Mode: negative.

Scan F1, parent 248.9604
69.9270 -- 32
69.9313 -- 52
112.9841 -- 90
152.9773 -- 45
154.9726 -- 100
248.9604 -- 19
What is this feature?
Reads as inorganic or metal-containing ion. Confidence 0.65. Observed at 24.4 min. Collision energy 21.5.

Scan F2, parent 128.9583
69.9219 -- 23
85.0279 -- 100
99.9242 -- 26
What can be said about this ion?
Reads as inorganic or metal-containing ion. This scan alone may not settle the call. Confidence 0.78. The spectrum may be mixed. Observed at 24.5 min. Collision energy 21.5.

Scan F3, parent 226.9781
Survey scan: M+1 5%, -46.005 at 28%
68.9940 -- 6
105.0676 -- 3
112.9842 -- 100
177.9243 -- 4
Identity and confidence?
Reads as inorganic or metal-containing ion. Confidence 0.65. Observed at 24.6 min. Collision energy 21.5.

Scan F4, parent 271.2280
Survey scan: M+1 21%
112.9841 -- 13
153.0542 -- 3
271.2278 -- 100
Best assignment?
Ion formula probably C16H31O3-. This scan alone may not settle the call. Observed at 24.4 min. Collision energy 21.5.

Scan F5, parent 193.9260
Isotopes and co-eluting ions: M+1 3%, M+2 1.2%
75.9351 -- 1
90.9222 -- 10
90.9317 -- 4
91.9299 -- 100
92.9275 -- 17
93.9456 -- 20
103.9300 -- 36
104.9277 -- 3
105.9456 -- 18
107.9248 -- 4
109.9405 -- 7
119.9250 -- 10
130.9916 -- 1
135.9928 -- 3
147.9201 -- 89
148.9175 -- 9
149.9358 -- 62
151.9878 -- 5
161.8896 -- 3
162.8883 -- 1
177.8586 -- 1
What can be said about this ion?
Reads as inorganic or metal-containing ion. Confidence 0.80. Observed at 24.5 min. Collision energy 21.5.

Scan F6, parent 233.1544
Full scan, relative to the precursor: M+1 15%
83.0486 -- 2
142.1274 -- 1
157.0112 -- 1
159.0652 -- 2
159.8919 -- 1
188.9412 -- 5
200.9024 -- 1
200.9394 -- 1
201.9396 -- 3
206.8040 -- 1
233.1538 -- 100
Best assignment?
Reads as inorganic or metal-containing ion. This scan alone may not settle the call. Confidence 0.78. Observed at 24.5 min. Collision energy 21.5.

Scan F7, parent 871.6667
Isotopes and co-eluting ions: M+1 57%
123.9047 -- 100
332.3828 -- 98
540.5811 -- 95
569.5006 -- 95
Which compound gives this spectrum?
Ion formula probably C53H91O9-. This scan alone may not settle the call. Much of the strong signal is not assigned to this ion. Observed at 24.5 min. Collision energy 21.5.

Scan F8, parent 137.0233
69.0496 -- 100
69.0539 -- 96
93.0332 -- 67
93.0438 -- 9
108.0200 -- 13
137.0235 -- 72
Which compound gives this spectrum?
Reads as inorganic or metal-containing ion. This scan alone may not settle the call. Confidence 0.78. Observed at 24.4 min. Collision energy 21.5.

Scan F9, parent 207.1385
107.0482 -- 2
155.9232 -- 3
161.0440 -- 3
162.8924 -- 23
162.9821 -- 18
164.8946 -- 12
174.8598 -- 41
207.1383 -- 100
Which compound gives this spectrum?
Reads as inorganic or metal-containing ion. Confidence 0.80. The spectrum may be mixed. Observed at 24.5 min. Collision energy 21.5.

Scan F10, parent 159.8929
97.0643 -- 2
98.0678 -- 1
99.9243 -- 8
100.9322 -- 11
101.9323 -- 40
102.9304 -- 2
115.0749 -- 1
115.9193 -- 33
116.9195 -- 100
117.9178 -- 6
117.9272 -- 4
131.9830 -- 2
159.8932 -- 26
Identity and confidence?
Reads as inorganic or metal-containing ion. Confidence 0.80. The spectrum may be mixed. Observed at 24.4 min. Collision energy 21.5.

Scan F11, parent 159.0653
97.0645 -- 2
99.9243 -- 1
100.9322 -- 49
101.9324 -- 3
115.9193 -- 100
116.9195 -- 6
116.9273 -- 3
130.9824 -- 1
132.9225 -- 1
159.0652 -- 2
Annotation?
Reads as inorganic or metal-containing ion. Confidence 0.80. The spectrum may be mixed. Observed at 24.4 min. Collision energy 21.5.

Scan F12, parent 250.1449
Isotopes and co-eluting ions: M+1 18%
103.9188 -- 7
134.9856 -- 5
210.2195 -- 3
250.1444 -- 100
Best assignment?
Reads as inorganic or metal-containing ion. This scan alone may not settle the call. Confidence 0.78. Observed at 24.5 min. Collision energy 21.5.

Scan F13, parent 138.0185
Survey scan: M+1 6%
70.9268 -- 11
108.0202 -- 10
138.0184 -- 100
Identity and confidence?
Reads as inorganic or metal-containing ion. This scan alone may not settle the call. Confidence 0.78. Observed at 24.4 min. Collision energy 21.5.

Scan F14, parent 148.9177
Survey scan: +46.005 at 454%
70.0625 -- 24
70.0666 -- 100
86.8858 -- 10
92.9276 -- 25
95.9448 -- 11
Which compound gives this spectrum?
Reads as inorganic or metal-containing ion. This scan alone may not settle the call. Confidence 0.78. Observed at 24.5 min. Collision energy 21.5.

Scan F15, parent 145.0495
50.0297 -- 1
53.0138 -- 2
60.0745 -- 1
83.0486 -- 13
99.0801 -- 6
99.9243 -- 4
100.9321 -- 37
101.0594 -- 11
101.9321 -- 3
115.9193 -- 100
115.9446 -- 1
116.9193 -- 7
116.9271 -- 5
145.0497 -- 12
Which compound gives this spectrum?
Reads as inorganic or metal-containing ion. Confidence 0.80. The spectrum may be mixed. Observed at 24.5 min. Collision energy 21.5.

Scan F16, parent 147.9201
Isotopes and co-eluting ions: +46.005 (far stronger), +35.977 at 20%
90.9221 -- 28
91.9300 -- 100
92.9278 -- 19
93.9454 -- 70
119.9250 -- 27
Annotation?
Reads as inorganic or metal-containing ion. Confidence 0.80. Observed at 24.5 min. Collision energy 21.5.

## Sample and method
Sample origin: Solanum lycopersicum
MS platform: Thermo Q Exactive Plus Orbitrap
Study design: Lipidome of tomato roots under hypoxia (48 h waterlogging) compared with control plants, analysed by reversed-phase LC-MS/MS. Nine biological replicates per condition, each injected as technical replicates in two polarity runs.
Treatment: hypoxia (48 h waterlogging)
Method: C30 reversed phase, negative mode
Strain: Moneymaker
Extract: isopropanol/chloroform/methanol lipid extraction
Material: roots
Dataset: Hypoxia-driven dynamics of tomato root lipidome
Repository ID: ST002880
